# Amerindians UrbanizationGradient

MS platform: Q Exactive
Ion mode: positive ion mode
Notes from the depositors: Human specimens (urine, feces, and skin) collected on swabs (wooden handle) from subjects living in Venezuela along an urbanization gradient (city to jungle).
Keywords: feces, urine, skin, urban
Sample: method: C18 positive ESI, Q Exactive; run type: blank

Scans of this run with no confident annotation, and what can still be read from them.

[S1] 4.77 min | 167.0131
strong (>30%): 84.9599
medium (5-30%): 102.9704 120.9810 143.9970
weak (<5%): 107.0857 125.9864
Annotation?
Reads as inorganic or metal-containing ion.

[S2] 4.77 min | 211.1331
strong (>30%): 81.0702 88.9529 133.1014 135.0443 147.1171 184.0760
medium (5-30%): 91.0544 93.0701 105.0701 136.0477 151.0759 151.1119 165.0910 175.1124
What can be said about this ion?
Precursor loses 2 H2O to 175.1124, C2H6O to 165.0910, C2H4O2 to 151.1119, CH2O2 + H2O to 147.1171. Low-mass fragments fit 151.1119 C10H15O+, 151.0759 C9H11O2+, 147.1171 C11H15+, 133.1014 C10H13+, 105.0701 C8H9+, 93.0701 C7H9+, 91.0544 C7H7+, 81.0702 C6H9+. Possible markers: 91.0544 (benzyl or tropylium). No formula scored well. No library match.

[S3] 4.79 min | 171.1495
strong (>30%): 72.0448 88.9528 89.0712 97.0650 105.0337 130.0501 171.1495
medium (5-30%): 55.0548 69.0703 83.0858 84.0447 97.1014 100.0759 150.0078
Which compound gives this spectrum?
Ion formula probably C9H19N2O+.
Peak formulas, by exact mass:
- 171.1495 C9H19N2O+ (precursor)
- 100.0759 C5H10NO+
- 97.1014 C7H13+
- 97.0650 C6H9O+
- 89.0712 C3H9N2O+
- 84.0447 C4H6NO+
- 83.0858 C6H11+
- 72.0448 C3H6NO+
- 69.0703 C5H9+
- 55.0548 C4H7+

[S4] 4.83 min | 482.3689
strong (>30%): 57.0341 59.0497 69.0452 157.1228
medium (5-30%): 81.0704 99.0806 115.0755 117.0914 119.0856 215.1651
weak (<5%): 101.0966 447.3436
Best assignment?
Ion formula probably C24H52NO8+.
Peak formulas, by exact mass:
- 215.1651 C12H23O3+
- 157.1228 C9H17O2+
- 119.0856 C9H11+
- 117.0914 C6H13O2+
- 115.0755 C6H11O2+
- 101.0966 C6H13O+
- 99.0806 C6H11O+
- 81.0704 C6H9+
- 59.0497 C3H7O+
- 57.0341 C3H5O+
Ranked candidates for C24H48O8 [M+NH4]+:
- C=CCOCC(C)OCC(C)OCC(C)OCC(C)OCC(C)OCC(C)OCC(C)O (in silico) 0.15
- other 0.85

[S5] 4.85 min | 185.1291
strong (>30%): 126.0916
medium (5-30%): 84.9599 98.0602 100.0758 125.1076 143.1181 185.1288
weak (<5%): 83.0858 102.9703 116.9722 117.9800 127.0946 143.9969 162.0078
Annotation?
Tentatively N-[3-(2-oxopyrrolidin-1-yl)propyl]acetamide, CC(=O)NCCCN1CCCC1=O (C9H16N2O2, [M+H]+).
Peak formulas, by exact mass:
- 185.1288 C9H17N2O2+ (precursor)
- 143.1181 C7H15N2O+
- 126.0916 C7H12NO+
- 125.1076 C7H13N2+
- 100.0758 C5H10NO+
- 98.0602 C5H8NO+
Ranked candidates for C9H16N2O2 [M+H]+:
- N-[3-(2-oxopyrrolidin-1-yl)propyl]acetamide, CC(=O)NCCCN1CCCC1=O 0.50
- other 0.50

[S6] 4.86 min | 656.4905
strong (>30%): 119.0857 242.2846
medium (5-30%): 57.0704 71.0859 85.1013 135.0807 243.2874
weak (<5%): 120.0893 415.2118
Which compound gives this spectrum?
Low-mass fragments fit 135.0807 C9H11O+, 119.0857 C9H11+, 85.1013 C6H13+, 71.0859 C5H11+, 57.0704 C4H9+. Formula candidates: C40H66NO6+, score 0.39. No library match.

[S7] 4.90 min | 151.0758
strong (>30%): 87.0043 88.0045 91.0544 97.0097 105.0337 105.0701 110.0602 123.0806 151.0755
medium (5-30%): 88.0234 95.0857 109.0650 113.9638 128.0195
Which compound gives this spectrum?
The ion is C9H11O2+. Possibly formed in the source.

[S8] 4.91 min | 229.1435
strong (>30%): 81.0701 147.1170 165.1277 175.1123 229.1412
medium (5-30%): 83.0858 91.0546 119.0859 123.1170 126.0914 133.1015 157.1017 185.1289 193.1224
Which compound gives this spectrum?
Precursor loses 2 H2O to 193.1224, 3 H2O to 175.1123, CH2O2 + H2O to 165.1277, C6H10O4 to 83.0858. Low-mass fragments fit 165.1277 C11H17O+, 123.1170 C9H15+, 83.0858 C6H11+, 81.0701 C6H9+. No formula scored well. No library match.

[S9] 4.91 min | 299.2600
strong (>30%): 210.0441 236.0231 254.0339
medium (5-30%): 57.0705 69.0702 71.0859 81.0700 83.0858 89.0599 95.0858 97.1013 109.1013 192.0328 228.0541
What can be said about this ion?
Likely formula C18H34O3 ([M+H]+, ion C18H35O3+). Some main peaks are unassigned, so the spectrum may be mixed.

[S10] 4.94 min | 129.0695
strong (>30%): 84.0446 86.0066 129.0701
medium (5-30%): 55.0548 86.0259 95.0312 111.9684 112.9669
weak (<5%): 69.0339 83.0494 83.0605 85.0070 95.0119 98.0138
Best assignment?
Ion formula probably C10H9+.

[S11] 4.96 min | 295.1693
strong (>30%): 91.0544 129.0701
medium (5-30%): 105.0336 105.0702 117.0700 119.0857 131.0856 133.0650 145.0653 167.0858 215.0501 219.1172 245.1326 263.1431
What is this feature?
Ion formula probably C20H23O2+.
Peak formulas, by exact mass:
- 263.1431 C19H19O+
- 245.1326 C19H17+
- 219.1172 C17H15+
- 167.0858 C13H11+
- 145.0653 C10H9O+
- 133.0650 C9H9O+
- 131.0856 C10H11+
- 129.0701 C10H9+
- 119.0857 C9H11+
- 117.0700 C9H9+
- 105.0702 C8H9+
- 105.0336 C7H5O+
- 91.0544 C7H7+
Ranked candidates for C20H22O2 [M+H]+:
- uab-30, CC(=CC=CC(C)=CC(=O)O)C=C1CCCc2ccccc21 0.10
- other 0.90

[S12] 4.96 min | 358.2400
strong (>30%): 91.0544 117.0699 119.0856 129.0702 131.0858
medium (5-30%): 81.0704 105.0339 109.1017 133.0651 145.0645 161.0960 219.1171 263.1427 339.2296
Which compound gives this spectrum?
Likely formula C22H28O3 ([M+NH4]+, ion C22H32NO3+).
Peak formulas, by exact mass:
- 263.1427 C19H19O+
- 161.0960 C11H13O+
- 145.0645 C10H9O+
- 133.0651 C9H9O+
- 131.0858 C10H11+
- 129.0702 C10H9+
- 119.0856 C9H11+
- 117.0699 C9H9+
- 109.1017 C8H13+
- 105.0339 C7H5O+
- 91.0544 C7H7+
- 81.0704 C6H9+

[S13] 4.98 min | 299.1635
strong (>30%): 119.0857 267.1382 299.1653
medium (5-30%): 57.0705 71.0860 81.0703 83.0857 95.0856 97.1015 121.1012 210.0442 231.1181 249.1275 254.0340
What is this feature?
Precursor loses CH4O to 267.1382. Low-mass fragments fit 121.1012 C9H13+, 119.0857 C9H11+, 97.1015 C7H13+, 95.0856 C7H11+, 83.0857 C6H11+, 81.0703 C6H9+, 71.0860 C5H11+, 57.0705 C4H9+. Formula candidates: C19H23O3+, score 0.33. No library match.

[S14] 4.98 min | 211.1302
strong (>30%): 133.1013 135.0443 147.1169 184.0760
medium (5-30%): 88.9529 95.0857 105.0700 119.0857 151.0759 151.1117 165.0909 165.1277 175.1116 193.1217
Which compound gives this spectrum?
Low-mass fragments fit 151.0759 C9H11O2+. No formula scored well. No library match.

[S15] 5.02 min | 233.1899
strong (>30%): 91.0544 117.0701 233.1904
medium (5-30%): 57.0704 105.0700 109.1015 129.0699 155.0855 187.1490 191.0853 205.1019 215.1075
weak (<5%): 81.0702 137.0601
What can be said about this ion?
Likely formula C16H24O ([M+H]+, ion C16H25O+).
Peak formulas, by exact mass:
- 233.1904 C16H25O+ (precursor)
- 187.1490 C14H19+
- 117.0701 C9H9+
- 109.1015 C8H13+
- 105.0700 C8H9+
- 91.0544 C7H7+
- 81.0702 C6H9+
- 57.0704 C4H9+
Ranked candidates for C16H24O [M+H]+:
- p-Octylacetophenone, CCCCCCCCc1ccc(C(C)=O)cc1 0.53
- other 0.47

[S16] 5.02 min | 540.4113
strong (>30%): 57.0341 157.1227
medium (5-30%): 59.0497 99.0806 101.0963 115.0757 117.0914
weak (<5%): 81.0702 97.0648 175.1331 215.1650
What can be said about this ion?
Likely formula C27H54O9 ([M+NH4]+, ion C27H58NO9+).
Peak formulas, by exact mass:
- 157.1227 C9H17O2+
- 117.0914 C6H13O2+
- 115.0757 C6H11O2+
- 101.0963 C6H13O+
- 99.0806 C6H11O+
- 59.0497 C3H7O+
- 57.0341 C3H5O+
Ranked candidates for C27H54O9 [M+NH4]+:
- C=CCOCC(C)OCC(C)OCC(C)OCC(C)OCC(C)OCC(C)OCC(C)OCC(C)O (in silico) 0.19
- C=CCOC(C)COC(C)COC(C)COC(C)COC(C)COC(C)COC(C)COC(C)CO (in silico) 0.03
- other 0.78

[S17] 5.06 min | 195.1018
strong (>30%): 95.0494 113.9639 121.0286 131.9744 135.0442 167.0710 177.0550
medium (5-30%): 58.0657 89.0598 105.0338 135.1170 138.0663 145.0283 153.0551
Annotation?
The ion is C11H15O3+.
Peak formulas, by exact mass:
- 167.0710 C9H11O3+
- 153.0551 C8H9O3+
- 135.0442 C8H7O2+
- 121.0286 C7H5O2+
- 105.0338 C7H5O+
- 95.0494 C6H7O+
Ranked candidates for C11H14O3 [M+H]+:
- Aspergone B, CC=CC=C1C=C(CC(C)O)C(=O)O1 0.10
- Isobutyl salicylate, CC(C)COC(=O)c1ccccc1O 0.04
- other 0.86

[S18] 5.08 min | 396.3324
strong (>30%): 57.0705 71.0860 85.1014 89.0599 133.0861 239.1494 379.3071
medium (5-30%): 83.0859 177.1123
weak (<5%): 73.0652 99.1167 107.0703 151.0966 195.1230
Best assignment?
[M+NH4]+ of C20H42O6; a weak lead is 2-[2-[2-[2-(2-decoxyethoxy)ethoxy]ethoxy]ethoxy]ethanol, CCCCCCCCCCOCCOCCOCCOCCOCCO or something close to it.
Peak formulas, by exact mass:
- 379.3071 C20H43O6+
- 239.1494 C10H23O6+
- 195.1230 C8H19O5+
- 177.1123 C8H17O4+
- 151.0966 C6H15O4+
- 133.0861 C6H13O3+
- 99.1167 C7H15+
- 89.0599 C4H9O2+
- 85.1014 C6H13+
- 83.0859 C6H11+
- 73.0652 C4H9O+
- 71.0860 C5H11+
- 57.0705 C4H9+
Ranked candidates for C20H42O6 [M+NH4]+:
- 2-[2-[2-[2-(2-decoxyethoxy)ethoxy]ethoxy]ethoxy]ethanol, CCCCCCCCCCOCCOCCOCCOCCOCCO 0.53
- CCCCC(C)CCCCOCCOCCOCCOCCOCCO 0.06
- CCCCCCC(C)CCOCCOCCOCCOCCOCCO 0.05
- CC(C)CCCCCCCOCCOCCOCCOCCOCCO 0.04
- CCCCCC(C)CCCOCCOCCOCCOCCOCCO 0.04
- other 0.28

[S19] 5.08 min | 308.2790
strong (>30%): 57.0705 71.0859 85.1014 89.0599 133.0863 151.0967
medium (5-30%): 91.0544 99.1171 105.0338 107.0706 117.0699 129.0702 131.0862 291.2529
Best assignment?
[M+NH4]+ of C16H34O4; a weak lead is 2-[2-(2-decoxyethoxy)ethoxy]ethanol, CCCCCCCCCCOCCOCCOCCO or something close to it.
Peak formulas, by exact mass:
- 291.2529 C16H35O4+
- 151.0967 C6H15O4+
- 107.0706 C4H11O3+
- 99.1171 C7H15+
- 91.0544 C7H7+
- 85.1014 C6H13+
- 71.0859 C5H11+
- 57.0705 C4H9+
Ranked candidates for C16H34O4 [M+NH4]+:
- 2-[2-(2-decoxyethoxy)ethoxy]ethanol, CCCCCCCCCCOCCOCCOCCO 0.32
- 2-[2-[2-(7-methylnonoxy)ethoxy]ethoxy]ethanol, CCC(C)CCCCCCOCCOCCOCCO 0.06
- 2-[2-[2-(8-methylnonoxy)ethoxy]ethoxy]ethanol, CC(C)CCCCCCCOCCOCCOCCO 0.05
- 2-[2-[2-(3-methylnonoxy)ethoxy]ethoxy]ethanol, CCCCCCC(C)CCOCCOCCOCCO 0.04
- 2-[2-[2-(2-methylnonoxy)ethoxy]ethoxy]ethanol, CCCCCCCC(C)COCCOCCOCCO 0.03
- other 0.50

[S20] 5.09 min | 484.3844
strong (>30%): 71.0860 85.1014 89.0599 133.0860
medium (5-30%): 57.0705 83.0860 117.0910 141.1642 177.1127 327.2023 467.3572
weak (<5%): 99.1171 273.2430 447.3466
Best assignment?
[M+NH4]+ of C24H50O8; a weak lead is CCCCCCCCCCOCCOCCOCCOCCOCCOCCOCCO or something close to it. Class: Organooxygen compounds.
Peak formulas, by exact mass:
- 467.3572 C24H51O8+
- 327.2023 C14H31O8+
- 177.1127 C8H17O4+
- 141.1642 C10H21+
- 133.0860 C6H13O3+
- 117.0910 C6H13O2+
- 89.0599 C4H9O2+
- 85.1014 C6H13+
- 83.0860 C6H11+
- 71.0860 C5H11+
- 57.0705 C4H9+
Ranked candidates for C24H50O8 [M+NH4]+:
- CCCCCCCCCCOCCOCCOCCOCCOCCOCCOCCO 0.67
- other 0.33

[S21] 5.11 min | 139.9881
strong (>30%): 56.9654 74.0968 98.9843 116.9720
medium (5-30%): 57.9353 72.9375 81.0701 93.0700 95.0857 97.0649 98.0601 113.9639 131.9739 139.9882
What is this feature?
Reads as inorganic or metal-containing ion. This scan alone may not settle the call.

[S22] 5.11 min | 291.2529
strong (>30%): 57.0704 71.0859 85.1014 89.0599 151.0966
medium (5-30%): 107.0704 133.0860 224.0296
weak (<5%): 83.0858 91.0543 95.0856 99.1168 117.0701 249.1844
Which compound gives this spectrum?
[M+H]+ of C16H34O4; a weak lead is 2-[2-(2-decoxyethoxy)ethoxy]ethanol, CCCCCCCCCCOCCOCCOCCO or something close to it.
Peak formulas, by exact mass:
- 151.0966 C6H15O4+
- 107.0704 C4H11O3+
- 85.1014 C6H13+
- 71.0859 C5H11+
- 57.0704 C4H9+
Ranked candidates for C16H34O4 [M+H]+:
- 2-[2-(2-decoxyethoxy)ethoxy]ethanol, CCCCCCCCCCOCCOCCOCCO 0.53
- 2-[2-(2-decan-2-yloxyethoxy)ethoxy]ethanol, CCCCCCCCC(C)OCCOCCOCCO 0.04
- other 0.43

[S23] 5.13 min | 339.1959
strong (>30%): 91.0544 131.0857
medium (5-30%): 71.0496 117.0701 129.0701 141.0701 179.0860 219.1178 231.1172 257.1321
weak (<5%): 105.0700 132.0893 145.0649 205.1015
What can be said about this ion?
Likely formula C22H26O3 ([M+H]+, ion C22H27O3+).
Peak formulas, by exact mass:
- 257.1321 C20H17+
- 219.1178 C17H15+
- 179.0860 C14H11+
- 141.0701 C11H9+
- 131.0857 C10H11+
- 129.0701 C10H9+
- 117.0701 C9H9+
- 105.0700 C8H9+
- 91.0544 C7H7+
- 71.0496 C4H7O+

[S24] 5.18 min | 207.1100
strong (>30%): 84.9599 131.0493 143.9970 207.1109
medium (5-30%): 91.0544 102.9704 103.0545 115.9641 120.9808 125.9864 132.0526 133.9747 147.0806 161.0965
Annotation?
No formula scored well. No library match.

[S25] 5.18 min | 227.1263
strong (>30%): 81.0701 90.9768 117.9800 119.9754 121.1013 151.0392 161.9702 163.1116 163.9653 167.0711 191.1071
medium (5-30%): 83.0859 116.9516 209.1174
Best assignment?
Low-mass fragments fit 167.0711 C9H11O3+, 121.1013 C9H13+, 83.0859 C6H11+, 81.0701 C6H9+. No formula scored well. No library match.

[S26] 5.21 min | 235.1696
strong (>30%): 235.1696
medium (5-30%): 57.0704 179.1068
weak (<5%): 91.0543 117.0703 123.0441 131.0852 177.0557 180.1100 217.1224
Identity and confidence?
[M+H]+ of C15H22O2; a weak lead is 3,5-Ditert-butyl-4-hydroxybenzaldehyde, CC(C)(C)c1cc(C=O)cc(C(C)(C)C)c1O or something close to it.
Peak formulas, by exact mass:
- 235.1696 C15H23O2+ (precursor)
- 179.1068 C11H15O2+
- 131.0852 C10H11+
- 123.0441 C7H7O2+
- 91.0543 C7H7+
- 57.0704 C4H9+
Ranked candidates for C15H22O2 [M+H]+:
- 3,5-Ditert-butyl-4-hydroxybenzaldehyde, CC(C)(C)c1cc(C=O)cc(C(C)(C)C)c1O 0.44
- 3,5-Di-tert-butylsalicylaldehyde, CC(C)(C)c1cc(C=O)c(O)c(C(C)(C)C)c1 0.06
- other 0.50

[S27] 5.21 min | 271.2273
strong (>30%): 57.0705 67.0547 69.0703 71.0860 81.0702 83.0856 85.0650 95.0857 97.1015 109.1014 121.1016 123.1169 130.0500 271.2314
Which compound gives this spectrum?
The ion is C16H31O3+. This scan alone may not settle the call.
Peak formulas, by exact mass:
- 123.1169 C9H15+
- 121.1016 C9H13+
- 109.1014 C8H13+
- 97.1015 C7H13+
- 95.0857 C7H11+
- 85.0650 C5H9O+
- 83.0856 C6H11+
- 81.0702 C6H9+
- 71.0860 C5H11+
- 69.0703 C5H9+
- 67.0547 C5H7+
- 57.0705 C4H9+
Ranked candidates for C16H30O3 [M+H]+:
- 9-Oxohexadecanoic acid, CCCCCCCC(=O)CCCCCCCC(=O)O 0.22
- 10-keto palmitic acid, CCCCCCC(=O)CCCCCCCCC(=O)O 0.05
- other 0.73

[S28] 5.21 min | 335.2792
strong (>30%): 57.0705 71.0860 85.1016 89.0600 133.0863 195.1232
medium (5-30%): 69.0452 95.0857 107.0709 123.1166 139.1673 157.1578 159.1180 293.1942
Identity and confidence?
[M+H]+ of C18H38O5; a weak lead is 2-[2-[2-(2-decoxyethoxy)ethoxy]ethoxy]ethanol, CCCCCCCCCCOCCOCCOCCOCCO or something close to it. Class: Organooxygen compounds.
Peak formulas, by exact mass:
- 195.1232 C8H19O5+
- 159.1180 C12H15+
- 123.1166 C9H15+
- 107.0709 C4H11O3+
- 95.0857 C7H11+
- 85.1016 C6H13+
- 71.0860 C5H11+
- 57.0705 C4H9+
Ranked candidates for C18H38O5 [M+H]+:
- 2-[2-[2-(2-decoxyethoxy)ethoxy]ethoxy]ethanol, CCCCCCCCCCOCCOCCOCCOCCO 0.68
- other 0.32

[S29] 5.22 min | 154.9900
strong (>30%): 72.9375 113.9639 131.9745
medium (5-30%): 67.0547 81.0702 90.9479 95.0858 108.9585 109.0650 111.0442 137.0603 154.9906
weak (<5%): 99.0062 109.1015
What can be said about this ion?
Reads as iron adduct ion (FeC4H7N2O+).
